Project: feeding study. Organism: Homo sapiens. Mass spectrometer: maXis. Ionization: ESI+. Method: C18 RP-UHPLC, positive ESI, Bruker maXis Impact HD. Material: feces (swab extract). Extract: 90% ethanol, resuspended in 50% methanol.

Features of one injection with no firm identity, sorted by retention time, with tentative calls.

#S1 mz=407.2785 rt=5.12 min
107.0855 12 C8H11+
131.0852 11 C10H11+
145.1017 17 C11H13+
147.1170 15 C11H15+
157.1015 15 C12H13+
159.1168 26 C12H15+
163.1112 11 C11H15O+
169.1016 10 C13H13+
171.1163 12 C13H15+
183.1167 15 C14H15+
185.1318 18 C14H17+
195.1164 24 C15H15+
197.1322 30 C15H17+
199.1484 15 C15H19+
209.1331 19 C16H17+
211.1481 29 C16H19+
223.1487 20 C17H19+
225.1273 9
227.1432 9
229.1586 14 C16H21O+
237.1631 10
243.1381 26
251.1799 10
269.1531 11
305.2260 71 C23H29+
306.2301 20
323.2365 57 C23H31O+ loss of CH8O4
324.2403 13
333.2219 29
335.2356 9 C24H31O+ loss of H8O4
351.2313 100
352.2351 23
353.2451 19
369.2416 60
370.2460 15
371.2554 13
Interpretation: The ion is C24H39O5+. Likely class: Steroids and steroid derivatives.

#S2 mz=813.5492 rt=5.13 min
305.2284 9
323.2365 22 C23H31O+
324.2416 7
333.2214 8 C24H29O+
335.2360 7 C24H31O+
351.2312 59 C24H31O2+
352.2347 19
353.2468 23 C24H33O2+
354.2514 8
355.2629 57 C24H35O2+
356.2665 13
369.2427 66 C24H33O3+
370.2454 17
371.2580 49 C24H35O3+
372.2609 12
373.2730 21 C24H37O3+
374.2768 4
387.2524 100 C24H35O4+
388.2563 32
389.2677 47 C24H37O4+
390.2716 10
391.2799 5
405.2637 31 C24H37O5+
406.2676 9
407.2800 16 C24H39O5+
408.2860 6
Interpretation: Best ion formula, uncertain: C48H77O10+.

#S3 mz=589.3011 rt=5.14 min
299.1398 7 C17H19N2O3+
333.1842 9 C23H25O2+
343.1658 5 C19H23N2O4+
346.1917 14 C22H24N3O+
347.1955 4
348.2075 26 C22H26N3O+
349.2090 7
392.1974 15 C23H26N3O3+
393.2011 4
405.2057 8 C26H29O4+
406.2124 20 C24H28N3O3+
407.2144 6
421.2366 20 C27H33O4+
422.2384 7
447.2161 7 C28H31O5+
464.2176 100 C26H30N3O5+
465.2238 85
466.2290 29
467.2346 7
589.3012 25 C33H41N4O6+ (precursor)
Interpretation: Ion C33H41N4O6+, likely [M+H]+ of C33H40N4O6; structure open. Likely class: Tetrapyrroles and derivatives.
Chance of each structure for C33H40N4O6 [M+H]+: CC=C1C(=CC2=NC(=Cc3[nH]c(CC4NC(=O)C(CC)=C4C)c(C)c3CCC(=O)O)C(CCC(=O)O)=C2C)NC(=O)C1C (in silico), p=0.13; other, p=0.87

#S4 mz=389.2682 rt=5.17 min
95.0861 23 C7H11+
107.0856 26 C8H11+
109.1016 19 C8H13+
119.0851 20 C9H11+
121.1017 31 C9H13+
123.0796 22
131.0849 23 C10H11+
133.1007 30 C10H13+
145.0999 43
147.1159 21
149.0966 27 C10H13O+
157.1017 22 C12H13+
159.1176 41 C12H15+
161.1306 19
169.1005 17 C13H13+
171.1154 22
173.1302 27
183.1164 19 C14H15+
185.1322 22 C14H17+
197.1326 24 C15H17+
199.1503 18
209.1308 19
210.1364 17
211.1474 29 C16H19+
227.1426 27 C16H19O+
227.1802 16 C17H23+
229.1572 20
245.1561 16
259.1678 23
335.2370 67 C24H31O+ loss of 3 H2O
337.2531 17
353.2446 100
354.2481 20
355.2647 68
371.2569 54 C24H35O3+ loss of H2O
389.2673 21 C24H37O4+ (precursor)
Interpretation: The ion is C24H37O4+.

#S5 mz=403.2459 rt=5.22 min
72.0811 14
107.0853 8 C8H11+
144.1016 100
145.1022 20
147.1172 18 C11H15+
157.1007 9 C12H13+
159.1167 12 C12H15+
169.1006 10 C13H13+
171.1176 8 C13H15+
172.0958 9
183.1162 10 C14H15+
185.1329 10 C14H17+
186.1476 11
195.1164 17 C15H15+
197.1322 31 C15H17+
209.1328 16 C16H17+
211.1475 18 C16H19+
213.1278 12 C15H17O+
227.1430 12 C16H19O+
241.1207 12
243.1366 10
257.1534 15 C17H21O2+
263.1786 11
291.1740 14 C21H23O+
303.2094 12 C23H27+
321.2206 40 C23H29O+ loss of CH6O4
322.2249 12
331.2073 9 C24H27O+ loss of H8O4
339.2310 41 C23H31O2+ loss of CH2O2 + H2O
340.2360 8
349.2155 36 C24H29O2+ loss of 3 H2O
350.2185 11
351.2294 10
367.2261 60 C24H31O3+ loss of 2 H2O
368.2301 15
369.2413 11
Interpretation: Ion C24H35O5+, likely [M+H]+ of C24H34O5; structure open. Likely class: Steroids and steroid derivatives.
Chance of each structure for C24H34O5 [M+H]+: Dehydrocholic acid, CC(CCC(=O)O)C1CCC2C3C(=O)CC4CC(=O)CCC4(C)C3CC(=O)C12C, p=0.13; CC(CCC(=O)O)C1CCC2C3CC(=O)C4CC(=O)CCC4(C)C3CC(=O)C12C, p=0.10; other, p=0.77

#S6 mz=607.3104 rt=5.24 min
148.0752 29 C9H10NO+
166.0858 100 C9H12NO2+
167.0888 11
180.1017 21 C10H14NO2+
273.1589 21 C16H21N2O2+
287.1379 6 C16H19N2O3+
291.1700 30 C16H23N2O3+
292.1725 6
303.1715 9 C17H23N2O3+
305.1493 5 C16H21N2O4+
357.1437 5 C19H21N2O5+
480.2151 4
482.2266 7 C26H32N3O6+
Interpretation: Ion C33H43N4O7+, likely [M+H]+ of C33H42N4O7; structure open. Likely class: Tetrapyrroles and derivatives.

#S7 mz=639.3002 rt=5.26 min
89.0595 8
123.0778 8
124.0766 9 C7H10NO+
137.0585 9
180.1020 41 C10H14NO2+
195.0975 12 C6H15N2O5+
197.0786 8
206.0800 8
209.0775 11 C6H13N2O6+
211.0932 8 C6H15N2O6+
237.1103 17 C11H15N3O3+•
271.1496 8
289.1503 9 C11H21N4O5+
301.1532 89 C14H23NO6+•
302.1566 11
303.1275 10
303.1678 21
308.1148 19 C18H16N2O3+•
321.1413 15 C11H21N4O7+
323.1442 10
326.1589 11
328.1443 15 C21H18N3O+
329.1505 26 C18H21N2O4+
371.1690 9
385.1767 8 C21H25N2O5+
401.1690 14
413.1697 38 C22H25N2O6+
425.2242 32
429.1656 72 C22H25N2O7+
430.1669 15
431.1796 100
432.1827 30
480.2159 9 C31H30NO4+
516.2247 15 C27H34NO9+
621.2851 12
639.2988 30 C33H43N4O9+ (precursor)
Interpretation: Best ion formula, uncertain: C33H43N4O9+.

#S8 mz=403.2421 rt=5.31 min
72.0820 15
113.0589 6 C6H9O2+
115.0732 5
118.0852 4
123.0405 6
123.0805 8
144.1012 100 C7H14NO2+
145.1050 8
172.0960 6
186.1491 10 C10H20NO2+
187.1549 4
321.2187 6 C18H29N2O3+ loss of CH6O4
339.2310 10
349.2140 8 C19H29N2O4+ loss of 3 H2O
367.2247 7 C19H31N2O5+ loss of 2 H2O
Interpretation: Best ion formula, uncertain: C19H35N2O7+. This ion alone may not settle the call.

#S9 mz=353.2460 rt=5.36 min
131.0845 14
143.0852 78 C11H11+
145.1009 85 C11H13+
155.0848 20 C12H11+
157.1006 77 C12H13+
159.1163 28 C12H15+
169.1004 42 C13H13+
170.1080 33
171.1162 44 C13H15+
183.1161 63 C14H15+
184.1220 20
185.1312 66
195.1162 17 C15H15+
196.1242 31 C15H16+•
197.1315 31
199.1472 36
209.1320 76 C16H17+
210.1382 27
211.1466 18
223.1476 22 C17H19+
225.1629 64 C17H21+
227.1422 49 C16H19O+
235.1468 100
236.1503 20
245.1522 74
249.1635 19 C19H21+
253.1578 63 C18H21O+
261.1620 17
271.1683 55 C18H23O2+ loss of C6H10
283.1679 17
285.1839 27 C19H25O2+ loss of C5H8
297.1839 64 C20H25O2+ loss of C4H8
311.1993 21 C21H27O2+ loss of C3H6
317.2248 47
335.2350 35
353.2455 46 C24H33O2+ (precursor)
Interpretation: The ion is C24H33O2+. Likely class: Steroids and steroid derivatives.

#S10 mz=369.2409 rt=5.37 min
107.0855 26 C8H11+
119.0852 23 C9H11+
131.0847 23 C10H11+
133.1012 25 C10H13+
143.0857 24 C11H11+
145.0998 24
147.1169 19 C11H15+
157.1004 62 C12H13+
159.1160 36 C12H15+
169.1011 36 C13H13+
171.1160 32 C13H15+
175.1105 23
183.1161 32 C14H15+
185.1334 26 C14H17+
195.1158 20
197.1317 51 C15H17+
199.1474 34 C15H19+
209.1320 49 C16H17+
211.1475 37 C16H19+
223.1463 29
225.1256 25
225.1627 24
227.1416 59
235.1484 24 C18H19+
241.1578 23 C17H21O+
243.1382 31 C16H19O2+
263.1788 19 C20H23+
275.1779 30
281.1891 31 C20H25O+ loss of C4H8O2
293.1899 27 C21H25O+ loss of C3H8O2
317.2257 22
333.2209 36 C24H29O+ loss of 2 H2O
335.2342 63
351.2303 96
353.2459 100
369.2413 61 C24H33O3+ (precursor)
Interpretation: The ion is C24H33O3+. Possibly formed in the source.

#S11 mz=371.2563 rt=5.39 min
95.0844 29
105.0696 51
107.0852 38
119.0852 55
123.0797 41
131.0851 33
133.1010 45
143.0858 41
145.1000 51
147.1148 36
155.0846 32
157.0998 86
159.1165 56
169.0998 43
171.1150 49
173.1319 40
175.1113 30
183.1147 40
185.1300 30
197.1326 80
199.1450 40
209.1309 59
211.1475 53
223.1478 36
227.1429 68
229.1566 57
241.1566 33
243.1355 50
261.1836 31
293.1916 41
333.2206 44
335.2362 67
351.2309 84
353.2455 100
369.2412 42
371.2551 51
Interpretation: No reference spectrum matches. Ranked ion formulas (unconfirmed): C22H36NaO3+ (81% of fragment height). Neutral losses: H2O to 353.2455, 2 H2O to 335.2362. Fragments with one fitting formula: 173.1319 C13H17+, 159.1165 C12H15+, 143.0858 C11H11+, 133.1010 C10H13+, 131.0851 C10H11+, 119.0852 C9H11+, 107.0852 C8H11+, 105.0696 C8H9+.

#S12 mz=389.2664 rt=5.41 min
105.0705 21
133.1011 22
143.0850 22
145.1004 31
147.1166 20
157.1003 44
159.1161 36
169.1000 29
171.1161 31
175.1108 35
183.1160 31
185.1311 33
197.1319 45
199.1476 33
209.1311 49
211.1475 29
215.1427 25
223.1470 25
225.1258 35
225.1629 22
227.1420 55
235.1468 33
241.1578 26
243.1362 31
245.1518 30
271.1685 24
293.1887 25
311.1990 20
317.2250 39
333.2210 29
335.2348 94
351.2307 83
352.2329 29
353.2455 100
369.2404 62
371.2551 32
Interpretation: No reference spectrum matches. Ranked ion formulas (unconfirmed): C22H38NaO4+ (69% of fragment height). Neutral losses: H2O to 371.2551, 2 H2O to 353.2455, 3 H2O to 335.2348. Fragments with one fitting formula: 171.1161 C13H15+, 147.1166 C11H15+, 143.0850 C11H11+, 133.1011 C10H13+, 105.0705 C8H9+.

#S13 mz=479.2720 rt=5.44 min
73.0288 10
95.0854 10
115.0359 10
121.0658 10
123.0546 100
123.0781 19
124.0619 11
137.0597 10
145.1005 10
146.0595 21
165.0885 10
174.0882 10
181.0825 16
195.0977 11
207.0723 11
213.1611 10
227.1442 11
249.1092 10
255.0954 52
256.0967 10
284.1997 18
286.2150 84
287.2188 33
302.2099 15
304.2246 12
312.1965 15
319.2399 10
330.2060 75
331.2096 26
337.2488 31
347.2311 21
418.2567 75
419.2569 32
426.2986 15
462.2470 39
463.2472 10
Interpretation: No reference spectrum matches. No formula scored well. Neutral losses: NH3 to 462.2470, C5H8O4 to 347.2311. Fragments with one fitting formula: 145.1005 C11H13+, 95.0854 C7H11+, 73.0288 C3H5O2+.

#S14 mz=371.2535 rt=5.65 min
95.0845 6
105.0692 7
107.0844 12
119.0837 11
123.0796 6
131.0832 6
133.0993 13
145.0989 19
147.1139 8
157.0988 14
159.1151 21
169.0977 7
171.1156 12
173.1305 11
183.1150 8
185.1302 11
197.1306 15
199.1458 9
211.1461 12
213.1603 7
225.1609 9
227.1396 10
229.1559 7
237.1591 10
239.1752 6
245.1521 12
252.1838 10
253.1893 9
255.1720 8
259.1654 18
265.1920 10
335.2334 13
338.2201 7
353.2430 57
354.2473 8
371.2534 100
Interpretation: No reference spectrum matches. No formula scored well. Neutral losses: H2O to 353.2430, 2 H2O to 335.2334. Fragments with one fitting formula: 105.0692 C8H9+.

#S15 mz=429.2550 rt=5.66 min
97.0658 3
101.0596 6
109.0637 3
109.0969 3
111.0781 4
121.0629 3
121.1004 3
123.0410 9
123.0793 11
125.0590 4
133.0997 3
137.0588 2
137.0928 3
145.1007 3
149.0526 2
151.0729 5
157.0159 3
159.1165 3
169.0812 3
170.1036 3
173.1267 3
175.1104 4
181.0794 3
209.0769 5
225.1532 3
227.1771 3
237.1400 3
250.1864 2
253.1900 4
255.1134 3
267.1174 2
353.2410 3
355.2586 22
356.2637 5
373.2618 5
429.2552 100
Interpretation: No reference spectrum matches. No formula scored well. Fragments with one fitting formula: 170.1036 C6H12N5O+, 159.1165 C12H15+, 145.1007 C11H13+.

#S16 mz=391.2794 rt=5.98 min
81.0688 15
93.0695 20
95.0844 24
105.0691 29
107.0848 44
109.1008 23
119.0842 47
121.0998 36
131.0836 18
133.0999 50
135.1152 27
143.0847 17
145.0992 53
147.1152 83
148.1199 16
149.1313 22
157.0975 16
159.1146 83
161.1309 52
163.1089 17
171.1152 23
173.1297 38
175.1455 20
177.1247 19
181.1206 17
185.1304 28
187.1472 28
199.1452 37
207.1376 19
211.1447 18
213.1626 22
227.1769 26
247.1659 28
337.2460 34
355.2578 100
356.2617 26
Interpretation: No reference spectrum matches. No formula scored well. Neutral losses: 2 H2O to 355.2578. Fragments with one fitting formula: 157.0975 C7H13N2O2+, 109.1008 C8H13+, 107.0848 C8H11+, 105.0691 C8H9+, 93.0695 C7H9+.
